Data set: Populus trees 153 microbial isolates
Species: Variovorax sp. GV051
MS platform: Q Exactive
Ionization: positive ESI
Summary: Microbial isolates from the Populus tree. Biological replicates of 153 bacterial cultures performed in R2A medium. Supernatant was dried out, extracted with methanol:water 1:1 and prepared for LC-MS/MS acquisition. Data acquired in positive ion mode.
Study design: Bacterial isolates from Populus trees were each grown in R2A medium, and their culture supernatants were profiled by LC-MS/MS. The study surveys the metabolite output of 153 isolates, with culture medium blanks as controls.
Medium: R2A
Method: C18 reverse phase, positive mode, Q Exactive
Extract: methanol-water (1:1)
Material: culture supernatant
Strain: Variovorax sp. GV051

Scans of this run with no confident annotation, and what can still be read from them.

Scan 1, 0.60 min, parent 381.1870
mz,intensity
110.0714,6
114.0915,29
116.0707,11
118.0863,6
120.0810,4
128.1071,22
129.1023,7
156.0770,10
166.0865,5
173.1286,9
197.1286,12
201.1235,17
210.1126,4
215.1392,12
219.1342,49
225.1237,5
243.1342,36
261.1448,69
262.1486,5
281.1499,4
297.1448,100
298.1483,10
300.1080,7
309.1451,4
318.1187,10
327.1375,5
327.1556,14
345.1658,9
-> Ion formula probably C15H29N2O9+.
Fragment ions: 114.0915 C6H12NO+ | 116.0707 C5H10NO2+ | 118.0863 C5H12NO2+ | 128.1071 C7H14NO+ | 166.0865 C9H12NO2+ | 173.1286 C8H17N2O2+ | 197.1286 C10H17N2O2+ | 201.1235 C9H17N2O3+ | 215.1392 C10H19N2O3+ | 219.1342 C9H19N2O4+ | 243.1342 C11H19N2O4+ | 261.1448 C11H21N2O5+ | 281.1499 C14H21N2O4+ | 297.1448 C14H21N2O5+ loss of CH8O4 | 300.1080 C13H18NO7+ loss of C2H11NO2 | 309.1451 C15H21N2O5+ loss of H8O4 | 318.1187 C13H20NO8+ loss of C2H9NO | 327.1556 C15H23N2O6+ loss of 3 H2O | 345.1658 C15H25N2O7+ loss of 2 H2O

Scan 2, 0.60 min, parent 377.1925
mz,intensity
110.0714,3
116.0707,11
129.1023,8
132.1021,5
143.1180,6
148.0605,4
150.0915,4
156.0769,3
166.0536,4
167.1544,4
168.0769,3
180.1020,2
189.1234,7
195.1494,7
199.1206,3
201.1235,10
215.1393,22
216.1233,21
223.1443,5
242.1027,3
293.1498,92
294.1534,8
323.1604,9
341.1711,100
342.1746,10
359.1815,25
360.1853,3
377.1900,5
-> Likely formula C16H28N2O8 ([M+H]+, ion C16H29N2O8+).
Fragment ions: 116.0707 C5H10NO2+ | 132.1021 C6H14NO2+ | 143.1180 C7H15N2O+ | 167.1544 C10H19N2+ | 189.1234 C8H17N2O3+ | 195.1494 C11H19N2O+ | 201.1235 C9H17N2O3+ | 215.1393 C10H19N2O3+ | 216.1233 C10H18NO4+ | 223.1443 C12H19N2O2+ | 293.1498 C15H21N2O4+ loss of CH8O4 | 323.1604 C16H23N2O5+ loss of 3 H2O | 341.1711 C16H25N2O6+ loss of 2 H2O | 359.1815 C16H27N2O7+ loss of H2O | 377.1900 C16H29N2O8+ precursor
Ranked candidates for C16H28N2O8 [M+H]+: 0.12 CC(C)C(NCC(=O)C(O)C(O)C(O)CO)C(=O)N1CCCC1C(=O)O (in silico) | 0.88 other

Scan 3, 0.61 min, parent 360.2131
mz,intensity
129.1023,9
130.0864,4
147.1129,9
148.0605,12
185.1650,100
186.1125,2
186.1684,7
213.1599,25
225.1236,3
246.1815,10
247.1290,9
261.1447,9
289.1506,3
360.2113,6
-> Likely formula C16H29N3O6 ([M+H]+, ion C16H30N3O6+).
Fragment ions: 130.0864 C6H12NO2+ | 147.1129 C6H15N2O2+ | 148.0605 C5H10NO4+ | 185.1650 C10H21N2O+ | 213.1599 C11H21N2O2+ | 246.1815 C11H24N3O3+ | 247.1290 C10H19N2O5+ | 261.1447 C11H21N2O5+ loss of C5H9NO | 360.2113 C16H30N3O6+ precursor
Ranked candidates for C16H29N3O6 [M+H]+: 0.07 Leu-Val-Glu, CC(C)CC(N)C(=O)NC(C(=O)NC(CCC(=O)O)C(=O)O)C(C)C | 0.05 Ile-Val-Glu, CCC(C)C(N)C(=O)NC(C(=O)NC(CCC(=O)O)C(=O)O)C(C)C | 0.88 other

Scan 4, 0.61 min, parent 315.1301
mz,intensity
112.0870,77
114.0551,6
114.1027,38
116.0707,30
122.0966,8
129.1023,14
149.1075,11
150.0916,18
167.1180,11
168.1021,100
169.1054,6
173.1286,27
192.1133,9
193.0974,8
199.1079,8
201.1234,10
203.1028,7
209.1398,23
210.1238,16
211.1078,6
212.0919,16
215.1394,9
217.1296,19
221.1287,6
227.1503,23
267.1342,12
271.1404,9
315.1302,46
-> By mass alone: 173.1286 C8H17N2O2+, 167.1180 C9H15N2O+, 150.0916 C9H12NO+, 149.1075 C9H13N2+, 122.0966 C8H12N+, 116.0707 C5H10NO2+, 114.1027 C5H12N3+, 114.0551 C5H8NO2+, 112.0870 C5H10N3+. Tentative formulas, best first: C12H19N4O6+, score 0.46. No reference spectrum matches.

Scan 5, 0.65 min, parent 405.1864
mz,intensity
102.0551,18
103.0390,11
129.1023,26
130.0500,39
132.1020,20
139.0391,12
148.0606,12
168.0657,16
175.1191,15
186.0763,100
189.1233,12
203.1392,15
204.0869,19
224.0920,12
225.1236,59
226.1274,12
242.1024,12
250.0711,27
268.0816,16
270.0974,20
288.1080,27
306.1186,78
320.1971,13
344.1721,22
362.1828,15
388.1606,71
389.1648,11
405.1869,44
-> Neutral losses: NH3 to 388.1606, C6H12O6 to 225.1236. By mass alone: 168.0657 C8H10NO3+, 148.0606 C5H10NO4+, 139.0391 C7H7O3+, 132.1020 C6H14NO2+, 130.0500 C5H8NO3+, 103.0390 C4H7O3+, 102.0551 C4H8NO2+. No formula scored well. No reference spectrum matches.

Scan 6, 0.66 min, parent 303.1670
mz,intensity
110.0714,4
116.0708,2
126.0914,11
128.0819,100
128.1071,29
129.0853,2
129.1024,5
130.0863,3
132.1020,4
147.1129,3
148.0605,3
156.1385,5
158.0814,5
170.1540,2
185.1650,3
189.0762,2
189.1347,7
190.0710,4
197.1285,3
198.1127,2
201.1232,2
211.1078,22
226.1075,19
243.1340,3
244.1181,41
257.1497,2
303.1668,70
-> Ion formula probably C12H23N4O5+. The call may need more than this one scan.
Fragment ions: 110.0714 C5H8N3+ | 126.0914 C7H12NO+ | 128.0819 C5H10N3O+ | 128.1071 C7H14NO+ | 132.1020 C6H14NO2+ | 156.1385 C9H18NO+ | 158.0814 C7H12NO3+ | 189.1347 C7H17N4O2+ | 190.0710 C7H12NO5+ | 211.1078 C10H15N2O3+ loss of C2H8N2O2 | 226.1075 C11H16NO4+ loss of CH7N3O | 244.1181 C11H18NO5+ loss of CH5N3 | 303.1668 C12H23N4O5+ precursor

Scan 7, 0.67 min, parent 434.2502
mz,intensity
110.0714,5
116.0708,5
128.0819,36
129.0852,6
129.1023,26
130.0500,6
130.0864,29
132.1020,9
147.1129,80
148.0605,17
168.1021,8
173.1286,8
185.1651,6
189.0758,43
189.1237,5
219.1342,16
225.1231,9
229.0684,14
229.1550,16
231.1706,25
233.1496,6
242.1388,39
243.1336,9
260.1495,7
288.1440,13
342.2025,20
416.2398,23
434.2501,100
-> Likely formula C19H35N3O8 ([M+H]+, ion C19H36N3O8+).
Fragment ions: 110.0714 C5H8N3+ | 116.0708 C5H10NO2+ | 128.0819 C5H10N3O+ | 130.0500 C5H8NO3+ | 130.0864 C6H12NO2+ | 132.1020 C6H14NO2+ | 147.1129 C6H15N2O2+ | 148.0605 C5H10NO4+ | 168.1021 C9H14NO2+ | 173.1286 C8H17N2O2+ | 185.1651 C10H21N2O+ | 189.0758 C8H13O5+ | 189.1237 C8H17N2O3+ | 219.1342 C9H19N2O4+ | 225.1231 C11H17N2O3+ | 229.1550 C11H21N2O3+ | 231.1706 C11H23N2O3+ | 233.1496 C10H21N2O4+ | 242.1388 C12H20NO4+ | 243.1336 C11H19N2O4+ | 260.1495 C12H22NO5+ | 288.1440 C13H22NO6+ | 342.2025 C16H28N3O5+ loss of C3H8O3 | 416.2398 C19H34N3O7+ loss of H2O | 434.2501 C19H36N3O8+ precursor

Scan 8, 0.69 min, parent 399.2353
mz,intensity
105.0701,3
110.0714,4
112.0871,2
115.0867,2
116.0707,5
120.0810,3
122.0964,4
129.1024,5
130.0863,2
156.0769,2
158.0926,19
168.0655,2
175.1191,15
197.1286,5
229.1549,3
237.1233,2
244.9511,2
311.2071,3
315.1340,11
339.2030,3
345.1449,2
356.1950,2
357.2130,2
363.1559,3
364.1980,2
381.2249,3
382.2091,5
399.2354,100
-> Likely formula C17H30N6O5 ([M+H]+, ion C17H31N6O5+). A better scan would help confirm this.
Fragment ions: 105.0701 C8H9+ | 110.0714 C5H8N3+ | 112.0871 C5H10N3+ | 115.0867 C5H11N2O+ | 116.0707 C5H10NO2+ | 122.0964 C8H12N+ | 130.0863 C6H12NO2+ | 156.0769 C6H10N3O2+ | 158.0926 C6H12N3O2+ | 168.0655 C8H10NO3+ | 175.1191 C6H15N4O2+ | 197.1286 C10H17N2O2+ | 229.1549 C11H21N2O3+ | 237.1233 C12H17N2O3+ | 311.2071 C15H27N4O3+ loss of C2H4N2O2 | 339.2030 C16H27N4O4+ loss of CH4N2O | 357.2130 C16H29N4O5+ loss of CH2N2 | 364.1980 C17H26N5O4+ loss of H2O + NH3 | 381.2249 C17H29N6O4+ loss of H2O | 382.2091 C17H28N5O5+ loss of NH3 | 399.2354 C17H31N6O5+ precursor

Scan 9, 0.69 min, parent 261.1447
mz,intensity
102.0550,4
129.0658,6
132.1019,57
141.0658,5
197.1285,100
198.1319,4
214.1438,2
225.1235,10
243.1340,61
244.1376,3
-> [M+H]+ of C11H20N2O5; a weak lead is Glu-Leu, CC(C)CC(NC(=O)C(N)CCC(=O)O)C(=O)O or something close to it. Class: Carboxylic acids and derivatives.
Fragment ions: 102.0550 C4H8NO2+ | 129.0658 C5H9N2O2+ | 132.1019 C6H14NO2+ | 141.0658 C6H9N2O2+ | 197.1285 C10H17N2O2+ loss of CH2O2 + H2O | 225.1235 C11H17N2O3+ loss of 2 H2O | 243.1340 C11H19N2O4+ loss of H2O
Ranked candidates for C11H20N2O5 [M+H]+: 0.34 Glu-Leu, CC(C)CC(NC(=O)C(N)CCC(=O)O)C(=O)O | 0.05 glutamylisoleucine, CCC(C)C(NC(=O)C(N)CCC(=O)O)C(=O)O | 0.61 other

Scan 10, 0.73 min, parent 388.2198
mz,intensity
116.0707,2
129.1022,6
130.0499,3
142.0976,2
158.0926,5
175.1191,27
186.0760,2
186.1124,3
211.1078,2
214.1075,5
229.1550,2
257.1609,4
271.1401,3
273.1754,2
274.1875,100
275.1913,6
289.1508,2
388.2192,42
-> Ion formula probably C16H30N5O6+.
Fragment ions: 158.0926 C6H12N3O2+ | 175.1191 C6H15N4O2+ | 214.1075 C10H16NO4+ | 274.1875 C11H24N5O3+ | 388.2192 C16H30N5O6+ precursor

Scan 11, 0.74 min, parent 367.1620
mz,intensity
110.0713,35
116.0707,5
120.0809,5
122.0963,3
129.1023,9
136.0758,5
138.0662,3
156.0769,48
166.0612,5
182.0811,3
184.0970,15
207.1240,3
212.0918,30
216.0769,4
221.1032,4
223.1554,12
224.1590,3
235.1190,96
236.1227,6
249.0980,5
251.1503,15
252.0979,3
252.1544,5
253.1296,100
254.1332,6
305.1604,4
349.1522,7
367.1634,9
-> Likely formula C16H22N4O6 ([M+H]+, ion C16H23N4O6+).
Fragment ions: 110.0713 C5H8N3+ | 116.0707 C5H10NO2+ | 136.0758 C8H10NO+ | 156.0769 C6H10N3O2+ | 166.0612 C7H8N3O2+ | 184.0970 C9H14NO3+ | 212.0918 C10H14NO4+ | 223.1554 C11H19N4O+ | 235.1190 C11H15N4O2+ | 249.0980 C11H13N4O3+ | 251.1503 C12H19N4O2+ | 253.1296 C11H17N4O3+ | 305.1604 C15H21N4O3+ loss of CH2O3 | 349.1522 C16H21N4O5+ loss of H2O | 367.1634 C16H23N4O6+ precursor

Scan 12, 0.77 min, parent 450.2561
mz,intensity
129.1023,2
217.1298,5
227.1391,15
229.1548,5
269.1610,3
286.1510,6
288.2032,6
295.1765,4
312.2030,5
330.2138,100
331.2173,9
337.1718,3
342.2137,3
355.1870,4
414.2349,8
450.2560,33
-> No formula scored well. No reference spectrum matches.

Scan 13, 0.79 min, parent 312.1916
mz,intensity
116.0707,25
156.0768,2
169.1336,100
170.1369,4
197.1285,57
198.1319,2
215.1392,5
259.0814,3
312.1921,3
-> [M+H]+ of C15H25N3O4; a weak lead is Pro-Val-Pro, CC(C)C(NC(=O)C1CCCN1)C(=O)N1CCCC1C(=O)O or something close to it.
Fragment ions: 116.0707 C5H10NO2+ | 169.1336 C9H17N2O+ | 197.1285 C10H17N2O2+ | 215.1392 C10H19N2O3+ loss of C5H7NO | 312.1921 C15H26N3O4+ precursor
Ranked candidates for C15H25N3O4 [M+H]+: 0.45 Pro-Val-Pro, CC(C)C(NC(=O)C1CCCN1)C(=O)N1CCCC1C(=O)O | 0.11 Val-pro-pro, CC(C)C(N)C(=O)N1CCCC1C(=O)N1CCCC1C(=O)O | 0.44 other

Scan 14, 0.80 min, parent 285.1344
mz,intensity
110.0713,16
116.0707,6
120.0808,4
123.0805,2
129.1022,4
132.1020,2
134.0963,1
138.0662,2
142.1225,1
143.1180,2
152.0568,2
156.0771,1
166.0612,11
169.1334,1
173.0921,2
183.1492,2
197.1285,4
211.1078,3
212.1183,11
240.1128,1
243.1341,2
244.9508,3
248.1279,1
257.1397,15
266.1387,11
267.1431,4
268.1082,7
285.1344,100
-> [M+H]+ of C15H16N4O2; a weak lead is CYCLO(-HIS-PHE), O=C1NC(Cc2cnc[nH]2)C(=O)NC1Cc1ccccc1 or something close to it. Class: Carboxylic acids and derivatives.
Fragment ions: 110.0713 C5H8N3+ | 116.0707 C5H10NO2+ | 123.0805 C8H11O+ | 134.0963 C9H12N+ | 138.0662 C6H8N3O+ | 156.0771 C6H10N3O2+ | 166.0612 C7H8N3O2+ | 212.1183 C13H14N3+ loss of C2H3NO2 | 240.1128 C14H14N3O+ loss of CH3NO | 257.1397 C14H17N4O+ loss of CO | 268.1082 C15H14N3O2+ loss of NH3 | 285.1344 C15H17N4O2+ precursor
Ranked candidates: 0.60 CYCLO(-HIS-PHE), O=C1NC(Cc2cnc[nH]2)C(=O)NC1Cc1ccccc1 as [M+H]+ | 0.07 Phe-his, NC(Cc1ccccc1)C(=O)NC(Cc1cnc[nH]1)C(=O)O as [M+H-H2O]+ | 0.33 other

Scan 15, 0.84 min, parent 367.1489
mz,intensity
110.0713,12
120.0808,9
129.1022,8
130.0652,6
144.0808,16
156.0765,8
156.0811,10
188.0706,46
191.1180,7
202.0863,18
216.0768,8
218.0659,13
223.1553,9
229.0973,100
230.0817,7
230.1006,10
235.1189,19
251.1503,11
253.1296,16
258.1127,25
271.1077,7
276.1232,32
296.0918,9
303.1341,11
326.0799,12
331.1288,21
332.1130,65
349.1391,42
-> [M+H]+ of C17H22N2O7; probably 1-beta-D-Glucopyranosyl-L-tryptophan, NC(Cc1cn(C2OC(CO)C(O)C(O)C2O)c2ccccc12)C(=O)O or a near isomer.
Fragment ions: 130.0652 C9H8N+ | 144.0808 C10H10N+ | 156.0811 C11H10N+ | 188.0706 C11H10NO2+ | 191.1180 C11H15N2O+ | 202.0863 C12H12NO2+ | 218.0659 C8H12NO6+ | 229.0973 C13H13N2O2+ | 230.0817 C13H12NO3+ | 258.1127 C15H16NO3+ | 271.1077 C15H15N2O3+ loss of C2H8O4 | 276.1232 C15H18NO4+ loss of C2H5NO3 | 296.0918 C17H14NO4+ loss of H9NO3 | 303.1341 C16H19N2O4+ loss of CH2O2 + H2O | 331.1288 C17H19N2O5+ loss of 2 H2O | 332.1130 C17H18NO6+ loss of H2O + NH3 | 349.1391 C17H21N2O6+ loss of H2O
Ranked candidates for C17H22N2O7 [M+H]+: 0.30 Tryptophan 2-C-mannoside, NC(Cc1c(C2OC(CO)C(O)C(O)C2O)[nH]c2ccccc12)C(=O)O | 0.22 1-beta-D-Glucopyranosyl-L-tryptophan, NC(Cc1cn(C2OC(CO)C(O)C(O)C2O)c2ccccc12)C(=O)O | 0.03 O=C(O)C1Cc2c([nH]c3ccccc23)C(C(O)C(O)C(O)C(O)CO)N1 | 0.45 other

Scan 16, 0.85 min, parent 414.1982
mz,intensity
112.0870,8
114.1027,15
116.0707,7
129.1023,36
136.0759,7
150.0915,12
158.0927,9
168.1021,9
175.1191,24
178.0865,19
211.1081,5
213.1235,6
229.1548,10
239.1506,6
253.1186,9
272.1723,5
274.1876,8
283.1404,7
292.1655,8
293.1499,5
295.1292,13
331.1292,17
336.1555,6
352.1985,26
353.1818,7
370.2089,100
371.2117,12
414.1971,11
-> Ion formula probably C17H28N5O7+. The call may need more than this one scan.
Fragment ions: 112.0870 C5H10N3+ | 114.1027 C5H12N3+ | 116.0707 C5H10NO2+ | 136.0759 C8H10NO+ | 150.0915 C9H12NO+ | 158.0927 C6H12N3O2+ | 168.1021 C9H14NO2+ | 175.1191 C6H15N4O2+ | 178.0865 C10H12NO2+ | 211.1081 C10H15N2O3+ | 213.1235 C10H17N2O3+ | 229.1548 C11H21N2O3+ | 239.1506 C11H19N4O2+ | 253.1186 C12H17N2O4+ | 272.1723 C11H22N5O3+ | 274.1876 C11H24N5O3+ | 283.1404 C12H19N4O4+ | 292.1655 C15H22N3O3+ | 293.1499 C15H21N2O4+ | 295.1292 C14H19N2O5+ | 336.1555 C16H22N3O5+ loss of CH6N2O2 | 352.1985 C16H26N5O4+ loss of CH2O3 | 353.1818 C16H25N4O5+ loss of CH3NO2 | 370.2089 C16H28N5O5+ loss of CO2 | 414.1971 C17H28N5O7+ precursor

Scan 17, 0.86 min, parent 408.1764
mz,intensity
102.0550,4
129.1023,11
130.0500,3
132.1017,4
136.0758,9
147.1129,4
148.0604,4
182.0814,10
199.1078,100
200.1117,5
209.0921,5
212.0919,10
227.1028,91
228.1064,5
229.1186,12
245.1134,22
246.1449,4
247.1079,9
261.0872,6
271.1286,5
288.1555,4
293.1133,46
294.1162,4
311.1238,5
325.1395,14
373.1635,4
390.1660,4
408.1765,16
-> [M+H]+ of C19H25N3O7; a weak lead is Pro-Glu-Tyr, O=C(O)CCC(NC(=O)C1CCCN1)C(=O)NC(Cc1ccc(O)cc1)C(=O)O or something close to it.
Fragment ions: 102.0550 C4H8NO2+ | 136.0758 C8H10NO+ | 148.0604 C5H10NO4+ | 182.0814 C9H12NO3+ | 199.1078 C9H15N2O3+ | 209.0921 C10H13N2O3+ | 212.0919 C10H14NO4+ | 227.1028 C10H15N2O4+ | 229.1186 C10H17N2O4+ | 245.1134 C10H17N2O5+ | 246.1449 C10H20N3O4+ | 247.1079 C13H15N2O3+ | 261.0872 C13H13N2O4+ | 271.1286 C12H19N2O5+ | 288.1555 C12H22N3O5+ | 293.1133 C14H17N2O5+ | 311.1238 C14H19N2O6+ loss of C5H7NO | 325.1395 C15H21N2O6+ loss of C4H5NO | 408.1765 C19H26N3O7+ precursor
Ranked candidates for C19H25N3O7 [M+H]+: 0.27 Pro-Glu-Tyr, O=C(O)CCC(NC(=O)C1CCCN1)C(=O)NC(Cc1ccc(O)cc1)C(=O)O | 0.73 other

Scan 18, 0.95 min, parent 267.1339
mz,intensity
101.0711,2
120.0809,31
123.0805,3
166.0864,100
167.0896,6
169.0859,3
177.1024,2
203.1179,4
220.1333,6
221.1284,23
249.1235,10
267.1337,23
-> [M+H]+ of C13H18N2O4; probably H-Thr-Phe-OH, CC(O)C(N)C(=O)NC(Cc1ccccc1)C(=O)O or a near isomer. Class: Carboxylic acids and derivatives.
Fragment ions: 166.0864 C9H12NO2+ | 203.1179 C12H15N2O+ loss of CH2O2 + H2O | 221.1284 C12H17N2O2+ loss of CH2O2 | 249.1235 C13H17N2O3+ loss of H2O | 267.1337 C13H19N2O4+ precursor
Ranked candidates for C13H18N2O4 [M+H]+: 0.84 H-Thr-Phe-OH, CC(O)C(N)C(=O)NC(Cc1ccccc1)C(=O)O | 0.16 other

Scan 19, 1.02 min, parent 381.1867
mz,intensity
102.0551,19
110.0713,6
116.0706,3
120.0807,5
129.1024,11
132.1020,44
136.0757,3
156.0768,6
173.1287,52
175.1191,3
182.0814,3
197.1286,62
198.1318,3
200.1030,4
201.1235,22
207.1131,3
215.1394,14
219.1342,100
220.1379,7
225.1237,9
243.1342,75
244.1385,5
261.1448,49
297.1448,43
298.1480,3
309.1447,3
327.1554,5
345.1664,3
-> Likely formula C15H28N2O9 ([M+H]+, ion C15H29N2O9+). Class: Carboxylic acids and derivatives.
Fragment ions: 102.0551 C4H8NO2+ | 132.1020 C6H14NO2+ | 173.1287 C8H17N2O2+ | 197.1286 C10H17N2O2+ | 201.1235 C9H17N2O3+ | 215.1394 C10H19N2O3+ | 219.1342 C9H19N2O4+ | 243.1342 C11H19N2O4+ | 261.1448 C11H21N2O5+ | 297.1448 C14H21N2O5+ loss of CH8O4 | 327.1554 C15H23N2O6+ loss of 3 H2O
